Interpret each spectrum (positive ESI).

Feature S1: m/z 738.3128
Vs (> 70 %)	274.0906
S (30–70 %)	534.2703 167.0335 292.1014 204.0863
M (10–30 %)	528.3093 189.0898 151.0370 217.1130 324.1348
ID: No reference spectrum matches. Ranked ion formulas (unconfirmed): C34H53NNaO13S+ (100% of fragment height). Eluted at 1.5 min.

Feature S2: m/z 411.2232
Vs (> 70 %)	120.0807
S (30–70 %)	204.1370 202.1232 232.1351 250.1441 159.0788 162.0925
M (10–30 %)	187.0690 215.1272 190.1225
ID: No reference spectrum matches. No confident formula. By mass alone: 120.0807 C8H10N+. Eluted at 2.0 min.

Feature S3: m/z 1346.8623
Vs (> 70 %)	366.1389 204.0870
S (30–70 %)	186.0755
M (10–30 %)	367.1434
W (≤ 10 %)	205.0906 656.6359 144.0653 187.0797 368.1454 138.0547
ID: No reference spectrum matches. No confident formula. By mass alone: 144.0653 C6H10NO3+, 138.0547 C7H8NO2+. Eluted at 4.7 min.

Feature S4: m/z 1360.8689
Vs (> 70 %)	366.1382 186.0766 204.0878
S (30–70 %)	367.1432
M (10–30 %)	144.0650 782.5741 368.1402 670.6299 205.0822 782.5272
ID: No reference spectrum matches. No confident formula. By mass alone: 144.0650 C6H10NO3+. Eluted at 4.7 min.

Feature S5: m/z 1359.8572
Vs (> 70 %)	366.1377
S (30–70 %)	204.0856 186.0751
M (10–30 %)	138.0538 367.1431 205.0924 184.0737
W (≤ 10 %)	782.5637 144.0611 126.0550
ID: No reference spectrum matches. No confident formula. By mass alone: 126.0550 C6H8NO2+. Eluted at 5.2 min.

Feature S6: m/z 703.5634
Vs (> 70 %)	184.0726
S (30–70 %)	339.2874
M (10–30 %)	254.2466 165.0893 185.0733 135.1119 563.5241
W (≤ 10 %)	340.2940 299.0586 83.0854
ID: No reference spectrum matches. No confident formula. By mass alone: 135.1119 C5H15N2O2+, 83.0854 C6H11+. Eluted at 7.1 min.

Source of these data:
Organism or sample type: Mus musculus
Instrument: impact
Genotype: ApoE knockout
Material: feces
Dataset: ApoE-Knockout Mice Hypoxia Antibiotics
Accession: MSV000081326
